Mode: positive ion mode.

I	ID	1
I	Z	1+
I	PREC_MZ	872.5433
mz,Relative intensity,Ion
87.0445,24,C4H7O2+
89.0601,100,C4H9O2+
90.0633,4,
131.0702,6,C6H11O3+
133.0858,62,
134.0892,4,
177.1119,17,C8H17O4+
Assignment: Likely OCCOCCOCCOCCOCCOCCOCCOCCOCCOCCOCCOCCOCCOCCOCCOCCOCCOCCOCCO (C38H78O20, [M+NH4]+). Class: Organooxygen compounds. Estimated probability 0.73. Observed at 170 s.
Possible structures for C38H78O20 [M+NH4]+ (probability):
  OCCOCCOCCOCCOCCOCCOCCOCCOCCOCCOCCOCCOCCOCCOCCOCCOCCOCCOCCO (73%)
  none of these (27%)

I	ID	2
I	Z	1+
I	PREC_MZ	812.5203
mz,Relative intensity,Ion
87.0445,23,C4H7O2+
89.0602,100,C4H9O2+
90.0634,5,
131.0702,6,C6H11O3+
133.0859,66,
134.0892,5,
177.1119,19,C8H17O4+
812.5205,7,C36H78NO18+ precursor
Assignment: Ion C36H78NO18+, likely [M+NH4]+ of C36H74O18; structure open. Estimated probability 0.89. Observed at 166 s.
Possible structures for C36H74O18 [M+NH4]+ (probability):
  CCC(COCCOCCOCCOCCOCCO)(COCCOCCOCCOCCOCCO)COCCOCCOCCOCCOCCO (30%)
  CCC(COCCOCCOCCOCCO)(COCCOCCOCCOCCO)COCCOCCOCCOCCOCCOCCOCCO (in silico) (5%)
  CCC(CO)(COCCOCCOCCOCCOCCOCCOCCO)COCCOCCOCCOCCOCCOCCOCCOCCO (in silico) (4%)
  none of these (61%)

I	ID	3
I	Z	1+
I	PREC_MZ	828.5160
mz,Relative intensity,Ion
87.0445,21,C4H7O2+
89.0601,100,C4H9O2+
131.0702,6,C6H11O3+
133.0859,67,
134.0891,5,
177.1119,18,C8H17O4+
Assignment: Likely OCCOCCOCCOCCOCCOCCOCCOCCOCCOCCOCCOCCOCCOCCOCCOCCOCCOCCO (C36H74O19, [M+NH4]+). Class: Organooxygen compounds. Estimated probability 0.70. Observed at 168 s.
Possible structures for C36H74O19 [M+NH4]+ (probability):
  OCCOCCOCCOCCOCCOCCOCCOCCOCCOCCOCCOCCOCCOCCOCCOCCOCCOCCO (70%)
  none of these (30%)

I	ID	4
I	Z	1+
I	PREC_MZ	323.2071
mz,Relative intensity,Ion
89.0601,17,
99.0444,5,C5H7O2+
101.0600,4,C5H9O2+
103.0757,6,C5H11O2+
113.0599,66,C6H9O2+
114.0631,4,
117.0911,20,C6H13O2+
129.0523,5,
131.0702,100,C6H11O3+
132.0735,8,
133.0858,9,
189.1119,19,
251.1247,11,
261.0417,6,
Assignment: Best ion formula, uncertain: C16H27N4O3+. This spectrum alone may not be enough to confirm it. Estimated probability 0.58. Observed at 166 s.

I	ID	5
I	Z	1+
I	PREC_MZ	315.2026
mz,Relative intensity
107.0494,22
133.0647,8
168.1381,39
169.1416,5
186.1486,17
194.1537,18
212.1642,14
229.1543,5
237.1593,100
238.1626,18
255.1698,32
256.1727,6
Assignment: Low-mass fragments fit 107.0494 C7H7O+. Ranked ion formulas (unconfirmed): C14H27N4O4+ 0.29. Observed at 170 s.

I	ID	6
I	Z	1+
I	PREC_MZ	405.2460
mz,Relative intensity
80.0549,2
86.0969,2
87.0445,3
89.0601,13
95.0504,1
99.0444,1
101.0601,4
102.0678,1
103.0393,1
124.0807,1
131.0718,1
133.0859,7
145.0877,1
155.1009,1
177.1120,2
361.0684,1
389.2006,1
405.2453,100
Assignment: Low-mass fragments fit 103.0393 C4H7O3+, 101.0601 C5H9O2+, 99.0444 C5H7O2+, 89.0601 C4H9O2+, 87.0445 C4H7O2+, 86.0969 C5H12N+. Commonly read as 89.0601 (polyethylene glycol unit), though other structures fit. Observed at 172 s.

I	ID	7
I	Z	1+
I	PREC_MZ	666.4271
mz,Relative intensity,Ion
87.0445,19,C4H7O2+
89.0601,99,C4H9O2+
90.0633,5,
103.0756,100,C5H11O2+
104.0789,6,
117.0912,7,C6H13O2+
131.0702,5,C6H11O3+
133.0858,69,
134.0892,6,
147.1014,38,C7H15O3+
177.1118,20,C8H17O4+
181.0494,5,C9H9O4+
649.4005,4,C29H61O15+
666.4290,5,C29H64NO15+ precursor
Assignment: Likely COCCOCCOCCOCCOCCOCCOCCOCCOCCOCCOCCOCCOCCOCCO (C29H60O15, [M+NH4]+). Class: Organooxygen compounds. Estimated probability 0.72. Observed at 168 s.
Possible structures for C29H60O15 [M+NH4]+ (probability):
  COCCOCCOCCOCCOCCOCCOCCOCCOCCOCCOCCOCCOCCOCCO (72%)
  none of these (28%)

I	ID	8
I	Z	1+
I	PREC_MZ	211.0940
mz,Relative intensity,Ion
81.0704,8,C6H9+
93.0703,9,C7H9+
95.0859,11,C7H11+
98.9845,27,
99.0444,9,C5H7O2+
107.0857,10,C8H11+
109.0650,9,C7H9O+
109.1014,22,C8H13+
119.0856,9,C9H11+
133.1011,11,
135.1167,22,
149.0596,8,
153.0908,12,C9H13O2+
167.0701,12,
175.1479,9,
179.0702,16,
196.1694,8,
211.0936,100,C9H16NaO4+ precursor
Assignment: Ion C9H16NaO4+, likely [M+Na]+ of C9H16O4; structure open. A better scan would help confirm this. Estimated probability 0.78. Observed at 169 s.
Possible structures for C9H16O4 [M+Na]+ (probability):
  Azelaic acid, O=C(O)CCCCCCCC(=O)O (9%)
  4,6-dihydroxy-3,5,7-trimethyloxepan-2-one, CC1OC(=O)C(C)C(O)C(C)C1O (3%)
  none of these (88%)

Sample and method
Listed for the study as a whole: Homo sapiens, environmental samples
MS platform: Orbitrap (Q-Exactive)
Study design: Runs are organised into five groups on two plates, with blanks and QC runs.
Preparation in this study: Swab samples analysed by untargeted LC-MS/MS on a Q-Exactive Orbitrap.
Material: swab
MassIVE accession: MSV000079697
